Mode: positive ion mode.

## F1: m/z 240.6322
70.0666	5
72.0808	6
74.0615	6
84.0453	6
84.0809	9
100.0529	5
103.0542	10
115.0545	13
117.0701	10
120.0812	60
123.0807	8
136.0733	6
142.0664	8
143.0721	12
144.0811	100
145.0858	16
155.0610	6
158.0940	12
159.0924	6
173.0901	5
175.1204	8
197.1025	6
Not annotated. tR 1.1 min.

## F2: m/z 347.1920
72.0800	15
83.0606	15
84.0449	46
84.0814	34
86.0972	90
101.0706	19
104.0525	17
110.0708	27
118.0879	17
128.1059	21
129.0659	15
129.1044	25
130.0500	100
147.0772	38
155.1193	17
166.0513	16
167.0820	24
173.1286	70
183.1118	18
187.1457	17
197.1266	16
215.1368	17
Tentative composition C14H27N4O6+. The call may need more than this one scan. (p = 0.54). tR 0.5 min.
Annotated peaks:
  72.0800 C4H10N+
  83.0606 C4H7N2+
  84.0449 C4H6NO+
  84.0814 C5H10N+
  86.0972 C5H12N+
  101.0706 C4H9N2O+
  110.0708 C5H8N3+
  129.0659 C5H9N2O2+
  130.0500 C5H8NO3+
  147.0772 C5H11N2O3+
  167.0820 C8H11N2O2+
  173.1286 C8H17N2O2+
  183.1118 C9H15N2O2+

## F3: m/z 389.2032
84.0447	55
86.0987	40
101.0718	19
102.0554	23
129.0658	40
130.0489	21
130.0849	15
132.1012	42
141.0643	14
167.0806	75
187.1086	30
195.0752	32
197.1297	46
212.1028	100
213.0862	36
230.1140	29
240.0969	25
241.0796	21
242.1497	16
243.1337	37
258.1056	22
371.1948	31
[M+H]+ of C16H28N4O7; a weak lead is Glu-Gln-Leu, CC(C)CC(NC(=O)C(CCC(N)=O)NC(=O)C(N)CCC(=O)O)C(=O)O or something close to it. (p = 0.51). tR 1.4 min.
Annotated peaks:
  84.0447 C4H6NO+
  101.0718 C4H9N2O+
  102.0554 C4H8NO2+
  129.0658 C5H9N2O2+
  132.1012 C6H14NO2+
  167.0806 C8H11N2O2+
  187.1086 C8H15N2O3+
  195.0752 C9H11N2O3+
  197.1297 C10H17N2O2+
  212.1028 C9H14N3O3+
  213.0862 C9H13N2O4+
  230.1140 C9H16N3O4+
  240.0969 C10H14N3O4+
  242.1497 C11H20N3O3+
  243.1337 C11H19N2O4+
  371.1948 C16H27N4O6+ (H2O lost)
Structure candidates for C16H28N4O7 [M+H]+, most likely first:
  Glu-Gln-Leu, CC(C)CC(NC(=O)C(CCC(N)=O)NC(=O)C(N)CCC(=O)O)C(=O)O, p=0.19
  Gln-Glu-Ile, CCC(C)C(NC(=O)C(CCC(=O)O)NC(=O)C(N)CCC(N)=O)C(=O)O, p=0.06
  Gln-Glu-Leu, CC(C)CC(NC(=O)C(CCC(=O)O)NC(=O)C(N)CCC(N)=O)C(=O)O, p=0.05
  Glu-Gln-Ile, CCC(C)C(NC(=O)C(CCC(N)=O)NC(=O)C(N)CCC(=O)O)C(=O)O, p=0.04
  none of these, p=0.66

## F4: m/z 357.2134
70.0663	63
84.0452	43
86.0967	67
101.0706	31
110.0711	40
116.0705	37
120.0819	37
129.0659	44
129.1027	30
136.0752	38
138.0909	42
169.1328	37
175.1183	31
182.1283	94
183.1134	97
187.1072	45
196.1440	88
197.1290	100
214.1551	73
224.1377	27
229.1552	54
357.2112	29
Fragments with one fitting formula: 129.1027 C6H13N2O+, 116.0705 C5H10NO2+, 101.0706 C4H9N2O+, 86.0967 C5H12N+, 84.0452 C4H6NO+. Often a marker: 86.0967 (leucine or isoleucine immonium), 84.0452 (glutamate or glutamine fragment); isomers are possible. Ranked ion formulas (unconfirmed): C16H29N4O5+ (score 0.19, explains 94%). tR 2.5 min.

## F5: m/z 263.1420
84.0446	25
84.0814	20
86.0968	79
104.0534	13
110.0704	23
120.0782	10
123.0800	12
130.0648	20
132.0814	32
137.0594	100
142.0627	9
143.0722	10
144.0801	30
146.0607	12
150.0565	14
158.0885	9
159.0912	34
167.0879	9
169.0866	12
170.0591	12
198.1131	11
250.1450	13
Likely formula C11H22N2O3S ([M+H]+, ion C11H23N2O3S+). A better scan would help confirm this. (p = 0.81). tR 1.5 min.
Annotated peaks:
  84.0446 C4H6NO+
  84.0814 C5H10N+
  86.0968 C5H12N+
  104.0534 C4H10NS+
  123.0800 C8H11O+
  130.0648 C9H8N+
  132.0814 C9H10N+
  137.0594 C8H9O2+
  143.0722 C10H9N+•
  144.0801 C10H10N+
  159.0912 C10H11N2+
  167.0879 C10H15S+ (CH8N2O3 lost)
  169.0866 C9H13O3+ (C2H10N2S lost)
  198.1131 C10H16NO3+ (CH7NS lost)

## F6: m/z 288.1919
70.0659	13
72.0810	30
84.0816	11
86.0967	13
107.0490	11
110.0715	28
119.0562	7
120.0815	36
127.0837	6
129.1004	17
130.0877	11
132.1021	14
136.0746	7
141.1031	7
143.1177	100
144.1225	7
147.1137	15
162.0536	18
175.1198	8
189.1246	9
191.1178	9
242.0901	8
Tentative composition C13H26N3O4+. (p = 0.78). tR 1.4 min.
Annotated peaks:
  70.0659 C4H8N+
  72.0810 C4H10N+
  84.0816 C5H10N+
  86.0967 C5H12N+
  107.0490 C7H7O+
  110.0715 C5H8N3+
  132.1021 C6H14NO2+
  136.0746 C8H10NO+
  141.1031 C7H13N2O+
  143.1177 C7H15N2O+
  147.1137 C6H15N2O2+
  189.1246 C8H17N2O3+ (C5H9NO lost)
  191.1178 C11H15N2O+ (C2H11NO3 lost)

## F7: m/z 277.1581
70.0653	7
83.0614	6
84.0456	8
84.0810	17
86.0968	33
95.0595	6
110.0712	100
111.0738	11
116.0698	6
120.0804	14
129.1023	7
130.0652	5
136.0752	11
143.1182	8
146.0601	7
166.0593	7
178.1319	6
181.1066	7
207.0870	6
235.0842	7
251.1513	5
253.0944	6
The ion is C12H25N2O3S+. A better scan would help confirm this. tR 2.7 min.

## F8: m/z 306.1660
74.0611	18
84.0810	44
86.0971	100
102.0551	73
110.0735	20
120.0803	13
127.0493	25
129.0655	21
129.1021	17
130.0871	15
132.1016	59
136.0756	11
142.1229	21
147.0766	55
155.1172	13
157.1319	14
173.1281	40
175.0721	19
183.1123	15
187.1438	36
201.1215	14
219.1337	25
Likely formula C12H23N3O6 ([M+H]+, ion C12H24N3O6+). A better scan would help confirm this. (p = 0.83). tR 0.8 min.
Annotated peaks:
  74.0611 C3H8NO+
  84.0810 C5H10N+
  86.0971 C5H12N+
  102.0551 C4H8NO2+
  127.0493 C5H7N2O2+
  129.0655 C5H9N2O2+
  129.1021 C6H13N2O+
  130.0871 C6H12NO2+
  132.1016 C6H14NO2+
  136.0756 C8H10NO+
  142.1229 C8H16NO+
  147.0766 C5H11N2O3+
  155.1172 C8H15N2O+
  173.1281 C8H17N2O2+
  175.0721 C6H11N2O4+
  183.1123 C9H15N2O2+
  187.1438 C9H19N2O2+
  219.1337 C9H19N2O4+ (C3H5NO2 lost)
Structure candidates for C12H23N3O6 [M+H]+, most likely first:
  Ser-Ser-Ile, CCC(C)C(NC(=O)C(CO)NC(=O)C(N)CO)C(=O)O, p=0.09
  Ser-Ser-Leu, CC(C)CC(NC(=O)C(CO)NC(=O)C(N)CO)C(=O)O, p=0.04
  none of these, p=0.87

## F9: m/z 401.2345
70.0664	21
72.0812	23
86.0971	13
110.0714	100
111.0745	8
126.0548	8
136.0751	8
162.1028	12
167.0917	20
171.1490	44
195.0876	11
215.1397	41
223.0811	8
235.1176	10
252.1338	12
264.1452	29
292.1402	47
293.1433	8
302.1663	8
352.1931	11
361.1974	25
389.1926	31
Fragments with one fitting formula: 86.0971 C5H12N+, 72.0812 C4H10N+. tR 2.8 min.

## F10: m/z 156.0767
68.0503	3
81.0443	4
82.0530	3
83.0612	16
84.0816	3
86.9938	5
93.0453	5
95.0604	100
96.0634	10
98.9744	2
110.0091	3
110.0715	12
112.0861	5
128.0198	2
Tentatively histidine, NC(Cc1c[nH]cn1)C(=O)O (C6H9N3O2, [M+H]+). (p = 0.69). tR 0.2 min.
Annotated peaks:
  83.0612 C4H7N2+ (C2H3NO2 lost)
  93.0453 C5H5N2+ (CH5NO2 lost)
  95.0604 C5H7N2+ (CH3NO2 lost)
  110.0715 C5H8N3+ (CH2O2 lost)
  112.0861 C5H10N3+ (CO2 lost)
Structure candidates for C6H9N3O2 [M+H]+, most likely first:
  histidine, NC(Cc1c[nH]cn1)C(=O)O, p=0.69
  NC(Cc1cn2n1C2)C(=O)O, p=0.06
  5-(2-aminoethyl)-1H-imidazole-2-carboxylic acid, NCCc1cnc(C(=O)O)[nH]1, p=0.03
  2-amino-2-(5-amino-1H-pyrrol-3-yl)acetic acid, Nc1cc(C(N)C(=O)O)c[nH]1, p=0.03
  none of these, p=0.19

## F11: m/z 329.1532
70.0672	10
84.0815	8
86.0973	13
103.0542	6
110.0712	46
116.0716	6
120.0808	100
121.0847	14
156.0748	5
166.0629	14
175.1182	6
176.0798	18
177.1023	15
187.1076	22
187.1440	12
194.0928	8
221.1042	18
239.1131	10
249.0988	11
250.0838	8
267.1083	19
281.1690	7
Fragments with one fitting formula: 116.0716 C5H10NO2+, 103.0542 C8H7+, 86.0973 C5H12N+, 84.0815 C5H10N+. tR 2.5 min.

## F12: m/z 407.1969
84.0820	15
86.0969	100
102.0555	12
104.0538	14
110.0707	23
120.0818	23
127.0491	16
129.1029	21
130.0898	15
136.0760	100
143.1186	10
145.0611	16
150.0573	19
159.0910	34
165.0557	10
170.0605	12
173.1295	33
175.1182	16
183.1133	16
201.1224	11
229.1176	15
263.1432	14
Fragments with one fitting formula: 159.0910 C10H11N2+, 143.1186 C7H15N2O+, 129.1029 C6H13N2O+, 110.0707 C5H8N3+, 102.0555 C4H8NO2+, 86.0969 C5H12N+. Often a marker: 159.0910 (tryptophan immonium), 110.0707 (histidine immonium), 86.0969 (leucine or isoleucine immonium); isomers are possible. tR 2.7 min.

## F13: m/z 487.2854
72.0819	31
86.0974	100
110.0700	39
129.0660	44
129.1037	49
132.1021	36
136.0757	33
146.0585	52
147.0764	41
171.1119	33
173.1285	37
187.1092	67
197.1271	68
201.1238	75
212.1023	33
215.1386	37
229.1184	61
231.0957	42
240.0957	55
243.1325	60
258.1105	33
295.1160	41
Fragments with one fitting formula: 86.0974 C5H12N+. Often a marker: 86.0974 (leucine or isoleucine immonium); isomers are possible. tR 2.8 min.

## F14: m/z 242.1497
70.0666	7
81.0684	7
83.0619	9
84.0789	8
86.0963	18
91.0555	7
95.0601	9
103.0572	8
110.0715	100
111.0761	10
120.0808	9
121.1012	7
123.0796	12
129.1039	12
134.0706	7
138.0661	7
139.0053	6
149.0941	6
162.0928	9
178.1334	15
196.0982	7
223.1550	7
Losses from the precursor: CH2O2 + H2O to 178.1334. Fragments with one fitting formula: 121.1012 C9H13+, 95.0601 C5H7N2+, 86.0963 C5H12N+. Often a marker: 86.0963 (leucine or isoleucine immonium); isomers are possible. Ranked ion formulas (unconfirmed): C11H20N3O3+ (score 0.23, explains 53%). tR 1.7 min.

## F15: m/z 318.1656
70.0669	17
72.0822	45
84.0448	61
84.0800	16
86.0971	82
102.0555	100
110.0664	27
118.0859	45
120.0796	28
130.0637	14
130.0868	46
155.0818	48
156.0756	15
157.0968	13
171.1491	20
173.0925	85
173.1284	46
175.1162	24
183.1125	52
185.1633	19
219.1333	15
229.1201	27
Likely formula C13H23N3O6 ([M+H]+, ion C13H24N3O6+). (p = 0.89). tR 0.6 min.
Annotated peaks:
  84.0448 C4H6NO+
  84.0800 C5H10N+
  86.0971 C5H12N+
  102.0555 C4H8NO2+
  118.0859 C5H12NO2+
  130.0868 C6H12NO2+
  155.0818 C7H11N2O2+
  156.0756 C6H10N3O2+
  157.0968 C7H13N2O2+
  171.1491 C9H19N2O+
  173.0925 C7H13N2O3+
  173.1284 C8H17N2O2+
  183.1125 C9H15N2O2+
  219.1333 C9H19N2O4+ (C4H5NO2 lost)
  229.1201 C13H15N3O+•
Structure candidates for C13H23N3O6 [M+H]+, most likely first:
  Glu-Ala-Val, CC(NC(=O)C(N)CCC(=O)O)C(=O)NC(C(=O)O)C(C)C, p=0.12
  Ala-Glu-Val, CC(N)C(=O)NC(CCC(=O)O)C(=O)NC(C(=O)O)C(C)C, p=0.03
  none of these, p=0.85

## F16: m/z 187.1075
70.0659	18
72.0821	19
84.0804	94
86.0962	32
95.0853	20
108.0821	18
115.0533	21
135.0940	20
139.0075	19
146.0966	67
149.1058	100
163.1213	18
The ion is C8H15N2O3+. Possibly formed in the source. tR 2.7 min.

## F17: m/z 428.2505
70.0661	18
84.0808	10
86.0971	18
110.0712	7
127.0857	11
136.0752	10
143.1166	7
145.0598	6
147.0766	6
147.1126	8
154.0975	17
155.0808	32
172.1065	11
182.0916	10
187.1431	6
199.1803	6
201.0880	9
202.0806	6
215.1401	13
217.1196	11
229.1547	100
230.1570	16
Tentative composition C19H34N5O6+. (p = 0.56). tR 2.5 min.
Annotated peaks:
  70.0661 C4H8N+
  84.0808 C5H10N+
  86.0971 C5H12N+
  110.0712 C5H8N3+
  127.0857 C6H11N2O+
  136.0752 C8H10NO+
  147.0766 C5H11N2O3+
  147.1126 C6H15N2O2+
  154.0975 C7H12N3O+
  155.0808 C7H11N2O2+
  182.0916 C8H12N3O2+
  187.1431 C9H19N2O2+
  199.1803 C11H23N2O+
  201.0880 C8H13N2O4+
  215.1401 C10H19N2O3+
  217.1196 C9H17N2O4+
  229.1547 C11H21N2O3+
Structure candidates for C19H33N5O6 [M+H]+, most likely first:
  CCC(C)C(NC(=O)C1CCCN1C(=O)C(CCC(N)=O)NC(=O)C(C)N)C(=O)O (in silico), p=0.10
  none of these, p=0.90

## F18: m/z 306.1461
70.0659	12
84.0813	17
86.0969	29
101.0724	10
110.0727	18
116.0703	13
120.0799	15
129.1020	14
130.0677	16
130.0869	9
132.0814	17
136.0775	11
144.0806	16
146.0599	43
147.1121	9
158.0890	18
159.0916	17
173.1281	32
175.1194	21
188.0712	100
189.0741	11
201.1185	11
Tentative composition C12H24N3O4S+. The call may need more than this one scan. (p = 0.61). tR 2.4 min.
Annotated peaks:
  70.0659 C4H8N+
  84.0813 C5H10N+
  86.0969 C5H12N+
  116.0703 C5H10NO2+
  129.1020 C6H13N2O+
  130.0677 C6H12NS+
  130.0869 C6H12NO2+
  132.0814 C9H10N+
  144.0806 C10H10N+
  146.0599 C9H8NO+
  147.1121 C6H15N2O2+
  159.0916 C10H11N2+
  173.1281 C8H17N2O2+
Structure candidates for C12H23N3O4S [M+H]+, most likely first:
  Gly-Val-Met, CSCCC(NC(=O)C(NC(=O)CN)C(C)C)C(=O)O, p=0.11
  none of these, p=0.89

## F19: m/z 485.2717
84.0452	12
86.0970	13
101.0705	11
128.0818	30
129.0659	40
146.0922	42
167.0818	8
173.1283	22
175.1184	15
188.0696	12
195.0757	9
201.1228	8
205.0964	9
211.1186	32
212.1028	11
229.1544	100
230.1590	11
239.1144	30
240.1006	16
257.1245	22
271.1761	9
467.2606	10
Tentative composition C21H37N6O7+. The call may need more than this one scan. (p = 0.54). tR 2.2 min.
Annotated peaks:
  84.0452 C4H6NO+
  86.0970 C5H12N+
  101.0705 C4H9N2O+
  128.0818 C5H10N3O+
  129.0659 C5H9N2O2+
  146.0922 C5H12N3O2+
  167.0818 C8H11N2O2+
  173.1283 C8H17N2O2+
  175.1184 C6H15N4O2+
  188.0696 C11H10NO2+
  195.0757 C9H11N2O3+
  201.1228 C9H17N2O3+
  205.0964 C11H13N2O2+
  212.1028 C9H14N3O3+
  229.1544 C11H21N2O3+
  239.1144 C10H15N4O3+
  257.1245 C10H17N4O4+
  271.1761 C12H23N4O3+
  467.2606 C21H35N6O6+ (H2O lost)

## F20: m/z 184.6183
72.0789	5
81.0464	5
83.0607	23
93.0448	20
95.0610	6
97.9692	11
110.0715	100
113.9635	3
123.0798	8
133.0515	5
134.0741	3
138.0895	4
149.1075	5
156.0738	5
Unknown. tR 2.4 min.

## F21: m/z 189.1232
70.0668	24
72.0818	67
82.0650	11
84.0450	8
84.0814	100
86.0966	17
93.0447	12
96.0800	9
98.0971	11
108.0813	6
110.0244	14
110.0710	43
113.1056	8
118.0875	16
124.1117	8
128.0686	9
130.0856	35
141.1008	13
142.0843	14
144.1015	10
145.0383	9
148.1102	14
Likely formula C8H16N2O3 ([M+H]+, ion C8H17N2O3+). (p = 0.86). tR 0.4 min.
Annotated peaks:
  72.0818 C4H10N+
  82.0650 C5H8N+
  84.0450 C4H6NO+
  84.0814 C5H10N+
  86.0966 C5H12N+
  93.0447 C5H5N2+ (C3H12O3 lost)
  96.0800 C6H10N+ (C2H7NO3 lost)
  98.0971 C6H12N+ (C2H5NO3 lost)
  108.0813 C7H10N+ (CH7NO3 lost)
  130.0856 C6H12NO2+ (C2H5NO lost)
  144.1015 C7H14NO2+ (CH3NO lost)
Structure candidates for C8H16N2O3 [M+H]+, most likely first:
  N-alpha-acetyllysine, CC(=O)NC(CCCCN)C(=O)O, p=0.48
  none of these, p=0.52

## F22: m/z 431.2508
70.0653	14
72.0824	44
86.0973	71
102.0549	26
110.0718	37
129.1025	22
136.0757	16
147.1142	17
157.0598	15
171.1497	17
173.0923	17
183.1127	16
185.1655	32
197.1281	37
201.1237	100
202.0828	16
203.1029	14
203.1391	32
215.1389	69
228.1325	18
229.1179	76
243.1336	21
Likely formula C19H34N4O7 ([M+H]+, ion C19H35N4O7+). (p = 0.81). tR 2.7 min.
Annotated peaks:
  70.0653 C4H8N+
  86.0973 C5H12N+
  102.0549 C4H8NO2+
  110.0718 C5H8N3+
  129.1025 C6H13N2O+
  136.0757 C8H10NO+
  157.0598 C6H9N2O3+
  171.1497 C9H19N2O+
  173.0923 C7H13N2O3+
  183.1127 C9H15N2O2+
  185.1655 C10H21N2O+
  197.1281 C10H17N2O2+
  201.1237 C9H17N2O3+
  202.0828 C7H12N3O4+
  203.1029 C8H15N2O4+
  203.1391 C9H19N2O3+
  215.1389 C10H19N2O3+
  229.1179 C10H17N2O4+
  243.1336 C11H19N2O4+

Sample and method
Sample origin: Mus musculus
Acquired on: maXis
Preparation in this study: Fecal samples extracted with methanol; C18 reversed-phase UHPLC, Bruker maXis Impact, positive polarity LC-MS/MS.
Run details: extract: methanol; material: feces; method: C18 RP-UHPLC, positive mode, maXis Impact
Project: SEED Mouse Fecal
